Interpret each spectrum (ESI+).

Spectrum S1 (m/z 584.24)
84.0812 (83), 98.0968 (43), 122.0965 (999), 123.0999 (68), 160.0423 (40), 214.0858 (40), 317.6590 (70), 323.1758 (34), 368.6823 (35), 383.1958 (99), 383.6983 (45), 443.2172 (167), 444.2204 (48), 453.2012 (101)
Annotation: Small ions: 122.0965 C8H12N+, 84.0812 C5H10N+. RT 4.8 min.

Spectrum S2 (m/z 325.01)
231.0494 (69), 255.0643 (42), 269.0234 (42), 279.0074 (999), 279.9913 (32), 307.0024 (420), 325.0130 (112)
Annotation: No annotation. RT 4.9 min.

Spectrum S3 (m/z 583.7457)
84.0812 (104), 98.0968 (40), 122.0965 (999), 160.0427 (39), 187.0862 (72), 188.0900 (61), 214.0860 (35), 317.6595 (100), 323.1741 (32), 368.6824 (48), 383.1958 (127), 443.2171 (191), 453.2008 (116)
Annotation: Small ions: 122.0965 C8H12N+, 84.0812 C5H10N+. RT 4.9 min.

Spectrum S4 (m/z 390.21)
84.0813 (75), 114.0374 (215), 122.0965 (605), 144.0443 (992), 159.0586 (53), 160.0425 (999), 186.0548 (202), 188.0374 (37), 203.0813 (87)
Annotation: Small ions: 122.0965 C8H12N+, 84.0813 C5H10N+. RT 4.9 min.

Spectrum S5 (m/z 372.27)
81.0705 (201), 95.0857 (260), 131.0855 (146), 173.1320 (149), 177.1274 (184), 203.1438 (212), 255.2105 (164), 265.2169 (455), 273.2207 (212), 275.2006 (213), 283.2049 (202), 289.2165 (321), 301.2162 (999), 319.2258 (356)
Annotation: Small ions: 173.1320 C13H17+, 131.0855 C10H11+, 95.0857 C7H11+, 81.0705 C6H9+. RT 5.0 min.

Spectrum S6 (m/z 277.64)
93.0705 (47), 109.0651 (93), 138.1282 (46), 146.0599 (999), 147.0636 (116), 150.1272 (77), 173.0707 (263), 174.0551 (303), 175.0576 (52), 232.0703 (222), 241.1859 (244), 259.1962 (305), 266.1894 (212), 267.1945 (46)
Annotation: Not annotated. RT 5.0 min.

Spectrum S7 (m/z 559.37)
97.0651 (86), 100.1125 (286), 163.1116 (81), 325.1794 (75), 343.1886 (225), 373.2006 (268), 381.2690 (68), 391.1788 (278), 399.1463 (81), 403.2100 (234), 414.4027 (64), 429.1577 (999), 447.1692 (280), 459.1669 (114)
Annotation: Small ions: 100.1125 C6H14N+, 97.0651 C6H9O+. RT 5.1 min.

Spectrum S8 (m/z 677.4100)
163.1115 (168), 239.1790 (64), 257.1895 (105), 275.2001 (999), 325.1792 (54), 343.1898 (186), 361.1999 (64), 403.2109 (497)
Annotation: Unassigned. RT 5.1 min.

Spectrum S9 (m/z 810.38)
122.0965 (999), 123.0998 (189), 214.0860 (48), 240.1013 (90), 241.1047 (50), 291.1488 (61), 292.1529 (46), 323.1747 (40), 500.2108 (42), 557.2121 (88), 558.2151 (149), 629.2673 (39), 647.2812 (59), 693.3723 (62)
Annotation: Ion formula probably C45H53N4O10+. What was isolated is the M+1 isotope of that ion. Confidence 0.71. RT 5.1 min.

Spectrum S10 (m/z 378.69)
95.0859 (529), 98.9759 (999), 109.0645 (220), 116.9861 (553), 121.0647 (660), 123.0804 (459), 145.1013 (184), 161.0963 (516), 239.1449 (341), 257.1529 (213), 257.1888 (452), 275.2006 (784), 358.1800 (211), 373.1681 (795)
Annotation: Small ions: 145.1013 C11H13+, 95.0859 C7H11+. RT 5.1 min.

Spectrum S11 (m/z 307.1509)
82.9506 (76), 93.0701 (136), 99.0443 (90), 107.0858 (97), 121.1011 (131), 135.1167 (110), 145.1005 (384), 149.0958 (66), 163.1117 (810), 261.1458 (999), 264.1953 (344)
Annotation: Small ions: 145.1005 C11H13+, 135.1167 C10H15+, 121.1011 C9H13+, 107.0858 C8H11+, 99.0443 C5H7O2+, 93.0701 C7H9+. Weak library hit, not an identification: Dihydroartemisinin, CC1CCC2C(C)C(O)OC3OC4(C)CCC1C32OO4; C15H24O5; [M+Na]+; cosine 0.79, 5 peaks. RT 5.2 min.

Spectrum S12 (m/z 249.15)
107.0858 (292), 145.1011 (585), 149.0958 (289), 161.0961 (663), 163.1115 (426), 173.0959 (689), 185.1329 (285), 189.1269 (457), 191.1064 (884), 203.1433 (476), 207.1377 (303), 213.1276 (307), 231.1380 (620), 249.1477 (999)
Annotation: Small ions: 145.1011 C11H13+, 107.0858 C8H11+. RT 5.2 min.

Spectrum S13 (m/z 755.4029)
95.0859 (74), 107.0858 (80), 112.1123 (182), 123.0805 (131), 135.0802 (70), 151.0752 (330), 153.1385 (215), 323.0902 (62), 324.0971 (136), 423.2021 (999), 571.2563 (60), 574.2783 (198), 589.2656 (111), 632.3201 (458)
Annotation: Small ions: 153.1385 C9H17N2+, 123.0805 C8H11O+, 112.1123 C7H14N+, 107.0858 C8H11+, 95.0859 C7H11+. RT 5.2 min.

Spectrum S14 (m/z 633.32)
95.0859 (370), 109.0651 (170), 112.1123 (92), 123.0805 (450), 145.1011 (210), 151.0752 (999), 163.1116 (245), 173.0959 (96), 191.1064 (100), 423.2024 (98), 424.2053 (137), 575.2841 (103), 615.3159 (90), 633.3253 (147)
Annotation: Small ions: 145.1011 C11H13+, 123.0805 C8H11O+, 112.1123 C7H14N+, 109.0651 C7H9O+, 95.0859 C7H11+. RT 5.2 min.

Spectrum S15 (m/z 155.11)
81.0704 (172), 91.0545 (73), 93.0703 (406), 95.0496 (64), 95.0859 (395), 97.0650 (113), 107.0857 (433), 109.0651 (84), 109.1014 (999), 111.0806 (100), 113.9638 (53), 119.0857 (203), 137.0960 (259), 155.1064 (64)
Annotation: Unassigned. RT 5.2 min.

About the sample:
Instrument: Q Exactive
Dose: 10 uM
Run type: standard
Material: mixture of 137 standard compounds
Method: Q Exactive
Title: 137 Standarts QE No Background
Repository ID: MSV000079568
